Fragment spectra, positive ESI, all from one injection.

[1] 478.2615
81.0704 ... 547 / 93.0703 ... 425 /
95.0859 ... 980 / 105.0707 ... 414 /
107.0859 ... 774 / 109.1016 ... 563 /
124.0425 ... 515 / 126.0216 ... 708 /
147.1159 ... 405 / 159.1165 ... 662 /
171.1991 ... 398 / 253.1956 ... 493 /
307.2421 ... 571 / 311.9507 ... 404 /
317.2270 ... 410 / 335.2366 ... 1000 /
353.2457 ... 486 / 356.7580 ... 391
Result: Tentative composition C26H40NO5S+. May be an in-source fragment. Estimated probability 0.67. RT = 230 s

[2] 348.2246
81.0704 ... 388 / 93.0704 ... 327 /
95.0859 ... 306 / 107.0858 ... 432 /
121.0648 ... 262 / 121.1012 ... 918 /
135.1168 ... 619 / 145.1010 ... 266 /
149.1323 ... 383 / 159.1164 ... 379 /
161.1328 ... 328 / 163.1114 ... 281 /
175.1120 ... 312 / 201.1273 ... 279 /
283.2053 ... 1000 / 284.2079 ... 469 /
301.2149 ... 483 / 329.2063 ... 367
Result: Likely formula C21H30O4 ([M+H]+, ion C21H31O4+). What was isolated is the M+1 isotope of that ion. Estimated probability 0.76. RT = 250 s

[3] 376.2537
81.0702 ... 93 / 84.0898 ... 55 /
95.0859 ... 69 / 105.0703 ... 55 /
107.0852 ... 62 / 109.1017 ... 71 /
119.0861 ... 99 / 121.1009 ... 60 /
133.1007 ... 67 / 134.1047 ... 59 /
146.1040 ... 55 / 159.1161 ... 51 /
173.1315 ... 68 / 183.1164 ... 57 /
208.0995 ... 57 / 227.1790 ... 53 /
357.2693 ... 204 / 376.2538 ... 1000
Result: Fragments with one fitting formula: 121.1009 C9H13+, 119.0861 C9H11+, 109.1017 C8H13+, 107.0852 C8H11+, 105.0703 C8H9+, 95.0859 C7H11+, 81.0702 C6H9+. RT = 248 s

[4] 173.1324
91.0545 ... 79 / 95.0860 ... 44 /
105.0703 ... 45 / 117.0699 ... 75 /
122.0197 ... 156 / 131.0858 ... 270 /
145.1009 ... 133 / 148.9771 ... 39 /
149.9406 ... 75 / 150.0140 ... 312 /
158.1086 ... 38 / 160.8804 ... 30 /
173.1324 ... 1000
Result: Ion formula C13H17+; adduct and structure open. Estimated probability 0.95. RT = 175 s.
Structure candidates for C13H18O [M+H-H2O]+, most likely first: 1,4,4-trimethyl-2,3-dihydronaphthalen-1-ol, CC1(C)CCC(C)(O)c2ccccc21 0.08; 2-(5,6,7,8-tetrahydronaphthalen-2-yl)propan-2-ol, CC(C)(O)c1ccc2c(c1)CCCC2 0.04; 2-(5,6,7,8-tetrahydronaphthalen-1-yl)propan-2-ol, CC(C)(O)c1cccc2c1CCCC2 0.03; none of these 0.85

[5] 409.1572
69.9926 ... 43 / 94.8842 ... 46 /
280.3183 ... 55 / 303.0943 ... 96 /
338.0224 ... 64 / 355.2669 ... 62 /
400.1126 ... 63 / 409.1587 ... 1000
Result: Ion formula C17H26N2NaO8+; adduct and structure open. This ion alone may not settle the call. RT = 183 s

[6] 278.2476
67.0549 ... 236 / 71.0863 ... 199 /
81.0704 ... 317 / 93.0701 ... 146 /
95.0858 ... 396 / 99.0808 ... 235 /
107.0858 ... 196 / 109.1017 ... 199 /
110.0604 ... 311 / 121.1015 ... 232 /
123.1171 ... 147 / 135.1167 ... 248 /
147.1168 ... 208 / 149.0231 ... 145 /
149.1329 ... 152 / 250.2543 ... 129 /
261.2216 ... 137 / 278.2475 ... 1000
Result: Tentative composition C18H32NO+. Estimated probability 0.86. RT = 402 s

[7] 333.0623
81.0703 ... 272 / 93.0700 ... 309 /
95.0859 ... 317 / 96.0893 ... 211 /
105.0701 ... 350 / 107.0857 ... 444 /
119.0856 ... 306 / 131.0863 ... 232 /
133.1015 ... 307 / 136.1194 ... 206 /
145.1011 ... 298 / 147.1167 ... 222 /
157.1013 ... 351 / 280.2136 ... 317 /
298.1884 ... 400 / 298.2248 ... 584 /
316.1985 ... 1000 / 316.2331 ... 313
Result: Ion formula C12H14N4NaO4S+; adduct and structure open. This ion alone may not settle the call. Much of the strong signal is not assigned to this ion. RT = 219 s

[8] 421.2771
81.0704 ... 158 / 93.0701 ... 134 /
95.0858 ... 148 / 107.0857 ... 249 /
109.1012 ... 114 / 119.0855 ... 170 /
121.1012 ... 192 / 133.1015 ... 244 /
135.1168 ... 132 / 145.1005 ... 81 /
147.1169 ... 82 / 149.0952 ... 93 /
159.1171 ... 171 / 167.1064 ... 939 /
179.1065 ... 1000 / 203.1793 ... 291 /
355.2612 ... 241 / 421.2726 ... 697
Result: Ranked ion formulas (unconfirmed): C25H41O3S+ (88% of fragment height). Fragments with one fitting formula: 159.1171 C12H15+, 133.1015 C10H13+, 121.1012 C9H13+, 119.0855 C9H11+, 107.0857 C8H11+, 95.0858 C7H11+, 93.0701 C7H9+, 81.0704 C6H9+. RT = 329 s

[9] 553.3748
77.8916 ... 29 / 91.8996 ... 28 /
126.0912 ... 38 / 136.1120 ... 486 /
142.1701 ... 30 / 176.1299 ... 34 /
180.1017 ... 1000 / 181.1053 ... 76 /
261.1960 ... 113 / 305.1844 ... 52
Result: Ranked ion formulas (unconfirmed): C32H49N4O4+ (65% of fragment height). Fragments with one fitting formula: 136.1120 C9H14N+. RT = 354 s

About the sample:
Species: Rattus norvegicus
MS platform: Q Exactive
Sample metadata: time: time point 3; method: C18 reverse phase, positive mode, Q Exactive; extract: methanol-water methanol-water (1:1); latitude and longitude as deposited: 42.06 N, 87.67 W; material: feces; sleep: sleep deprivation; strain: Sprague Dawley; treatment: control diet
Study: ONR Primary - Stool and Plasma
